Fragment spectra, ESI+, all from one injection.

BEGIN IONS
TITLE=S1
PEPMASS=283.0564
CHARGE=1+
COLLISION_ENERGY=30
72.0449 4 C3H6NO+
116.0708 100 C5H10NO2+
194.0090 21 C9H8NS2+ loss of C3H7NO2
END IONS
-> Likely formula C12H14N2O2S2 ([M+H]+, ion C12H15N2O2S2+). Class: Benzothiazoles. tR 30 s.
Possible structures for C12H14N2O2S2 [M+H]+ (probability): 14% CN(C)C(=O)OCCSc1nc2ccccc2s1 (in silico) | 86% none of these

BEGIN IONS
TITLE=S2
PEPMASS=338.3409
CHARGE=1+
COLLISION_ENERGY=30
57.0705 57 C4H9+
69.0705 64 C5H9+
71.0861 46 C5H11+
81.0704 50 C6H9+
83.0860 100 C6H11+
85.1017 32 C6H13+
95.0859 59 C7H11+
97.1016 98 C7H13+
100.0760 31 C5H10NO+
109.1014 48 C8H13+
111.0807 28 C7H11O+
111.1171 58 C8H15+
114.0915 41 C6H12NO+
121.1013 45 C9H13+
123.1169 28 C9H15+
128.1070 28 C7H14NO+
135.1168 58 C10H15+
149.1324 45 C11H17+
163.1479 26 C12H19+
303.3041 51 C22H39+ loss of H2O + NH3
321.3148 35 C22H41O+ loss of NH3
338.3411 55 precursor
END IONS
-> Likely formula C22H43NO ([M+H]+, ion C22H44NO+). Class: Fatty Acyls. tR 29 s.

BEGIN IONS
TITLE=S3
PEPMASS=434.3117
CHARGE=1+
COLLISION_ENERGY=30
59.0611 100 C2H7N2+
END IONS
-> Best ion formula, uncertain: C23H40N5O3+. This ion alone may not settle the call. tR 30 s.

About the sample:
Source: Mus musculus
MS platform: Thermo Q Exactive HF-X Orbitrap
Method: HILIC positive mode
Genotype: wild type
Extract: acetonitrile/methanol/water 4/4/2
Material: Liver
Treatment: fed (control)
Project: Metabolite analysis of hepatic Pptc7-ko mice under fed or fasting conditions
